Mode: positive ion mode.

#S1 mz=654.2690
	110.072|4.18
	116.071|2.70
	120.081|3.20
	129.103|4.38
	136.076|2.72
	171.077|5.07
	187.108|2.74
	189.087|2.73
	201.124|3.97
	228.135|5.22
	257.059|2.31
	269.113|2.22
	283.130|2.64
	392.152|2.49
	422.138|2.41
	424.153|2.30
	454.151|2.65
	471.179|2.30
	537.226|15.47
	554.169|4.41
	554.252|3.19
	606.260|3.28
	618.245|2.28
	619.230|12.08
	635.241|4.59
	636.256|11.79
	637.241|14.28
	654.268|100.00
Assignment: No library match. Candidate ion formulas, none certain: C34H36N7O7+ (95% of fragment height). Mass differences fit NH3 to 637.241. Small ions: 171.077 C7H11N2O3+, 136.076 C8H10NO+, 129.103 C6H13N2O+, 120.081 C8H10N+, 116.071 C5H10NO2+, 110.072 C5H8N3+. Possible markers: 136.076 (tyrosine immonium), 120.081 (phenylalanine immonium), 110.072 (histidine immonium). Retention 152 s.

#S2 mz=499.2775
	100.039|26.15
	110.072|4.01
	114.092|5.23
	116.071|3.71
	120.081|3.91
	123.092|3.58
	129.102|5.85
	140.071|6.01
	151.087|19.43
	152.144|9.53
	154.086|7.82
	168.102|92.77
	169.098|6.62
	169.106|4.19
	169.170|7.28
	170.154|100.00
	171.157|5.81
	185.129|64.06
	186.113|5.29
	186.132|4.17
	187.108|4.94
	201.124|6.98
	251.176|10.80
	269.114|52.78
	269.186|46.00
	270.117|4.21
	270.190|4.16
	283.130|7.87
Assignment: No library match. No confident formula. Small ions: 170.154 C10H20NO+, 169.170 C10H21N2+, 169.098 C8H13N2O2+, 168.102 C9H14NO2+, 154.086 C8H12NO2+, 152.144 C10H18N+, 151.087 C8H11N2O+, 140.071 C7H10NO2+, 129.102 C6H13N2O+, 114.092 C6H12NO+, 100.039 C4H6NO2+. Retention 154 s.

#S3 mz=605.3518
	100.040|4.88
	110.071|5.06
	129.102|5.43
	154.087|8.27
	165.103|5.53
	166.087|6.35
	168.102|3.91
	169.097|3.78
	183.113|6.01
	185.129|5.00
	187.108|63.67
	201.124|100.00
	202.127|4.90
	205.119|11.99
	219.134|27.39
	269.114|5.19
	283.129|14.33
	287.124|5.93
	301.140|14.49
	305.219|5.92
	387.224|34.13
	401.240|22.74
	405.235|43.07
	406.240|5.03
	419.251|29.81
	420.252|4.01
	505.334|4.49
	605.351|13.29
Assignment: [M+H]+ of C26H48N6O10; a weak lead is NCCCCCN(O)C(=O)CCC(=O)NCCCCCN(O)C(=O)CCC(=O)NCCCCN(O)C(=O)CCC(=O)O or something close to it. Class: Fatty Acyls. Estimated probability 0.52. Retention 146 s.
Assigned peaks: 100.040 C4H6NO2+; 110.071 C5H8N3+; 129.102 C6H13N2O+; 154.087 C8H12NO2+; 165.103 C9H13N2O+; 166.087 C9H12NO2+; 183.113 C9H15N2O2+; 185.129 C9H17N2O2+; 187.108 C8H15N2O3+; 205.119 C8H17N2O4+; 219.134 C9H19N2O4+; 283.129 C13H19N2O5+; 287.124 C12H19N2O6+; 301.140 C13H21N2O6+; 305.219 C13H29N4O4+; 387.224 C17H31N4O6+; 401.240 C18H33N4O6+; 405.235 C17H33N4O7+; 419.251 C18H35N4O7+ (C8H14N2O3 lost); 505.334 C22H45N6O7+ (C4H4O3 lost); 605.351 precursor
Possible structures for C26H48N6O10 [M+H]+ (probability): NCCCCCN(O)C(=O)CCC(=O)NCCCCCN(O)C(=O)CCC(=O)NCCCCN(O)C(=O)CCC(=O)O: 31%; NCCCCCN(O)C(=O)CCC(=O)NCCCCN(O)C(=O)CCC(=O)NCCCCCN(O)C(=O)CCC(=O)O: 16%; NCCCCN(O)C(=O)CCC(=O)NCCCCCN(O)C(=O)CCC(=O)NCCCCCN(O)C(=O)CCC(=O)O: 13%; other: 40%

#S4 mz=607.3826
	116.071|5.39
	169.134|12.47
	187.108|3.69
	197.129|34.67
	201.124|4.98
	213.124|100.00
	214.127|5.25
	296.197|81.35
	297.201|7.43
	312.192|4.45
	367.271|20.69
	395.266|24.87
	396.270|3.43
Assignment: [M+H]+ of C30H50N6O7; a weak lead is CC(C)C(NC(=O)C1CCCN1)C(=O)NC(C(=O)NC(C(=O)N1CCCC1C(=O)N1CCCC1C(=O)O)C(C)C)C(C)C or something close to it. Class: Polypeptides. Estimated probability 0.65. Retention 152 s.
Assigned peaks: 116.071 C5H10NO2+; 169.134 C9H17N2O+; 197.129 C10H17N2O2+; 213.124 C10H17N2O3+; 296.197 C15H26N3O3+; 312.192 C15H26N3O4+; 367.271 C19H35N4O3+; 395.266 C20H35N4O4+
Possible structures for C30H50N6O7 [M+H]+ (probability): CC(C)C(NC(=O)C1CCCN1)C(=O)NC(C(=O)NC(C(=O)N1CCCC1C(=O)N1CCCC1C(=O)O)C(C)C)C(C)C: 65%; CC(C)C(N)C(=O)N1CCCC1C(=O)NC(C(=O)NC(C(=O)N1CCCC1C(=O)N1CCCC1C(=O)O)C(C)C)C(C)C (in silico): 4%; other: 31%

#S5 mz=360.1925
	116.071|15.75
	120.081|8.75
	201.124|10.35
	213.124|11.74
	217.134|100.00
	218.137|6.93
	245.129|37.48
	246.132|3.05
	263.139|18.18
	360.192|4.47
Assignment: [M+H]+ of C19H25N3O4; probably Pro-Phe-Pro, O=C(NC(Cc1ccccc1)C(=O)N1CCCC1C(=O)O)C1CCCN1 or a near isomer. Class: Polypeptides. Estimated probability 0.73. Retention 156 s.
Assigned peaks: 116.071 C5H10NO2+; 120.081 C8H10N+; 213.124 C10H17N2O3+ (C9H9NO lost); 217.134 C13H17N2O+ (C6H9NO3 lost); 245.129 C14H17N2O2+ (C5H9NO2 lost); 263.139 C14H19N2O3+ (C5H7NO lost); 360.192 precursor
Possible structures for C19H25N3O4 [M+H]+ (probability): Pro-Phe-Pro, O=C(NC(Cc1ccccc1)C(=O)N1CCCC1C(=O)O)C1CCCN1: 73%; Phe-Pro-Pro, NC(Cc1ccccc1)C(=O)N1CCCC1C(=O)N1CCCC1C(=O)O: 8%; other: 19%

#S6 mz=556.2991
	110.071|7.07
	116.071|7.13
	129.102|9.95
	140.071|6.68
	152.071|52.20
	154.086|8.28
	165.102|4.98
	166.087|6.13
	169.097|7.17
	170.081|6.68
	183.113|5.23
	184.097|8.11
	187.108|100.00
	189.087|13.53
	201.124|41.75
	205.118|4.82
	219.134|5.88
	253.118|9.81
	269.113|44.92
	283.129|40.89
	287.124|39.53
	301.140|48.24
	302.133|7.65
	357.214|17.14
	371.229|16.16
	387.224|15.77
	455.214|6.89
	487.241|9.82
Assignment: Best ion formula, uncertain: C25H42N5O9+. This scan alone may not settle the call. Estimated probability 0.86. Retention 152 s.
Assigned peaks: 110.071 C5H8N3+; 116.071 C5H10NO2+; 129.102 C6H13N2O+; 140.071 C7H10NO2+; 152.071 C8H10NO2+; 154.086 C8H12NO2+; 165.102 C9H13N2O+; 166.087 C9H12NO2+; 169.097 C8H13N2O2+; 170.081 C8H12NO3+; 183.113 C9H15N2O2+; 184.097 C9H14NO3+; 187.108 C8H15N2O3+; 189.087 C7H13N2O4+; 205.118 C8H17N2O4+; 219.134 C9H19N2O4+; 253.118 C12H17N2O4+; 269.113 C12H17N2O5+; 283.129 C13H19N2O5+; 287.124 C12H19N2O6+; 301.140 C13H21N2O6+; 357.214 C16H29N4O5+ (C9H13NO4 lost); 371.229 C17H31N4O5+ (C8H11NO4 lost); 387.224 C17H31N4O6+ (C8H11NO3 lost); 455.214 C20H31N4O8+ (C5H11NO lost); 487.241 C21H35N4O9+ (C4H7N lost)

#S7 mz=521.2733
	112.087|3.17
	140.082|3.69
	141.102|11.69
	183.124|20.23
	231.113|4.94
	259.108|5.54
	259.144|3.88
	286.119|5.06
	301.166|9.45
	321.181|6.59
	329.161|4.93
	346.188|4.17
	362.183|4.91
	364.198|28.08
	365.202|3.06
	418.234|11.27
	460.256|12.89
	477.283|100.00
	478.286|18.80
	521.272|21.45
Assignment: Best ion formula, uncertain: C22H39N4O10+. What was isolated is the M+2 isotope of that ion. Retention 151 s.

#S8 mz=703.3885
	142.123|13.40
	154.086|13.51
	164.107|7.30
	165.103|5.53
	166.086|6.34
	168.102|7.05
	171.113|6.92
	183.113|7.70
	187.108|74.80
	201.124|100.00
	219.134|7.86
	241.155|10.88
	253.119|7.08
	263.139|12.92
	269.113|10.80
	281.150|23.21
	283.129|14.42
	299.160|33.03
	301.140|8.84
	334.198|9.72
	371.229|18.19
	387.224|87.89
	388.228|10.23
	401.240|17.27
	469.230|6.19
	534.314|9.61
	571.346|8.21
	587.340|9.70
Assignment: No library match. No confident formula. Small ions: 171.113 C8H15N2O2+, 168.102 C9H14NO2+, 166.086 C9H12NO2+, 165.103 C9H13N2O+, 164.107 C10H14NO+, 154.086 C8H12NO2+, 142.123 C8H16NO+. Retention 149 s.

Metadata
Organism or sample type: Streptomyces sp. CF124
MS platform: Q Exactive
Sample metadata: method: C18 reverse phase, positive mode, Q Exactive; medium: R2A; extract: methanol-water (1:1); strain: Streptomyces sp. CF124; material: culture supernatant
Project: Populus trees 153 microbial isolates
Accession: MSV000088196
